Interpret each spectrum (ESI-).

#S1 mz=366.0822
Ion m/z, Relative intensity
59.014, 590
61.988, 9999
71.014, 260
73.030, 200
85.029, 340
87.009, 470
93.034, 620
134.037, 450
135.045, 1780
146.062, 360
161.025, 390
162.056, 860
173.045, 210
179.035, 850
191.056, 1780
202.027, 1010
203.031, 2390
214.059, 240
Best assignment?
Fragments with one fitting formula: 93.034 C6H5O-, 59.014 C2H3O2-. Tentative formulas, best first: C16H16NO9- (89% of fragment height). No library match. CE 27.5.

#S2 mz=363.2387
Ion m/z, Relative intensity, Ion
57.034, 90, C3H5O-
59.014, 270, C2H3O2-
71.050, 70, C4H7O-
73.029, 230, C3H5O2-
83.050, 70, C5H7O-
85.066, 230, C5H9O-
97.066, 160, C6H9O-
115.076, 230, C6H11O2-
125.061, 150, C7H9O2-
125.097, 220, C8H13O-
127.113, 270, C8H15O-
139.076, 80, C8H11O2-
141.092, 70, C8H13O2-
145.087, 140, C7H13O3-
155.108, 220, C9H15O2-
159.103, 120, C8H15O3-
165.092, 70, C10H13O2-
171.103, 830, C9H15O3-
183.102, 100, C10H15O3-
183.139, 70, C11H19O2-
199.134, 270, C11H19O3-
201.113, 1230, C10H17O4-
211.134, 320, 
215.129, 450, C11H19O4-
217.144, 350, C11H21O4-
229.144, 210, C12H21O4-
345.228, 600, C18H33O6- loss of H2O
363.238, 9999, C18H35O7- precursor
What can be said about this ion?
Tentatively 9,10,12,13,18-pentahydroxyoctadecanoic acid, O=C(O)CCCCCCCC(O)C(O)CC(O)C(O)CCCCCO or a related isomer (C18H36O7, [M-H]-). CE 27.5.
Ranked candidates for C18H36O7 [M-H]-: 9,10,12,13,18-pentahydroxyoctadecanoic acid, O=C(O)CCCCCCCC(O)C(O)CC(O)C(O)CCCCCO: 0.63 | 10,10,12,13,18-pentahydroxyoctadecanoic acid, O=C(O)CCCCCCCCC(O)(O)CC(O)C(O)CCCCCO: 0.06 | something else: 0.31

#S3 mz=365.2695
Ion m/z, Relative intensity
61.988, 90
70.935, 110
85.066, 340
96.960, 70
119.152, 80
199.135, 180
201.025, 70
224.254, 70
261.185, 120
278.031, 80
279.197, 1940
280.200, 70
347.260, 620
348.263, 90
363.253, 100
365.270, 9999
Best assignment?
Neutral losses: H2O to 347.260. Tentative formulas, best first: C22H37O4- (48% of fragment height). The first would be C22H38O4 as [M-H]-. If C22H37O4-: fragment formulas: 347.260 C22H35O3-, 279.197 C17H27O3-, 85.066 C5H9O-. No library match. CE 27.5.

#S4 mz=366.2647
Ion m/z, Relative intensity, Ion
61.988, 400, 
70.083, 830, 
72.046, 430, C3H6NO-
74.025, 9999, C2H4NO2-
94.113, 320, 
104.035, 2671, C3H6NO3-
134.038, 530, 
193.051, 630, C10H9O4-
261.223, 770, C18H29O-
290.251, 480, 
304.265, 1930, C20H34NO- loss of CH2O3
318.245, 1999, C20H32NO2- loss of CH4O2
323.096, 550, 
336.255, 4209, C20H34NO3- loss of CH2O
366.265, 7997, C21H36NO4- precursor
What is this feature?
A weak lead: FA 18:2 amide of serine, C21H37NO4, [M-H]-. CE 27.5.

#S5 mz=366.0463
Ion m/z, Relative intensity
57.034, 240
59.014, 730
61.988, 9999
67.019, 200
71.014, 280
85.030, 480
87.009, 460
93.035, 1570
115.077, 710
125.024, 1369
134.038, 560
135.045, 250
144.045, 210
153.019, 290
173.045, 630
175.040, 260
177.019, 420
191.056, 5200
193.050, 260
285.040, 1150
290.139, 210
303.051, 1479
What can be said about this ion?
Tentative formulas, best first: C15H12NO10- (98% of fragment height). If C15H12NO10-: fragments: 177.019 C9H5O4-, 125.024 C6H5O3-, 93.035 C6H5O-, 87.009 C3H3O3-, 85.030 C4H5O2-, 59.014 C2H3O2-. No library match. CE 27.5.

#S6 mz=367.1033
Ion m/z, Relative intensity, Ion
59.014, 250, 
67.019, 600, C4H3O-
71.014, 280, 
87.009, 200, 
93.035, 3120, C6H5O-
111.045, 660, C6H7O2-
117.035, 320, 
134.037, 2639, C8H6O2-•
135.041, 200, 
137.025, 600, C7H5O3-
149.061, 210, 
155.035, 480, C7H7O4-
173.045, 9999, C7H9O5-
174.049, 270, 
191.056, 1839, C7H11O6- quinate
193.051, 1750, C10H9O4-
367.103, 300, C17H19O9- precursor
Identity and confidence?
[M-H]- of C17H20O9, probably 3-O-Feruloylquinic acid, COc1cc(C=CC(=O)OC2CC(O)(C(=O)O)CC(O)C2O)ccc1O. Class: Organooxygen compounds. CE 27.5.
Ranked candidates for C17H20O9 [M-H]-: 3-O-Feruloylquinic acid, COc1cc(C=CC(=O)OC2CC(O)(C(=O)O)CC(O)C2O)ccc1O: 0.78 | 4-Feruloylquinic acid, COc1cc(C=CC(=O)OC2C(O)CC(O)(C(=O)O)CC2O)ccc1O: 0.09 | something else: 0.13

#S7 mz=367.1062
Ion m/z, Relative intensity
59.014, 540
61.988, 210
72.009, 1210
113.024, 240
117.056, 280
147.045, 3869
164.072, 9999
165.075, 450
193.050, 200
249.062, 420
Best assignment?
Tentative formulas, best first: C16H20N2O6P- (91% of fragment height). The first would be C16H21N2O6P as [M-H]-. If C16H20N2O6P-: fragment formulas: 164.072 C9H10NO2-, 147.045 C9H7O2-, 72.009 C2H2NO2-, 59.014 C2H3O2-. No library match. CE 27.5.

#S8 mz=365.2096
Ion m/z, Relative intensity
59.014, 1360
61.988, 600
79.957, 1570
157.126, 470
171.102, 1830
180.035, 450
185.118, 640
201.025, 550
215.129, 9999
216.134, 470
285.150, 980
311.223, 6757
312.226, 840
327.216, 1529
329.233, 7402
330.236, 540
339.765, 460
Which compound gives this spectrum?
Neutral losses: HCl to 329.233. Fragments with one fitting formula: 171.102 C9H15O3-, 59.014 C2H3O2-. Formula: undetermined. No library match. CE 27.5.

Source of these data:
Study organism: Stemona japonica
Acquired on: Q Exactive
Title: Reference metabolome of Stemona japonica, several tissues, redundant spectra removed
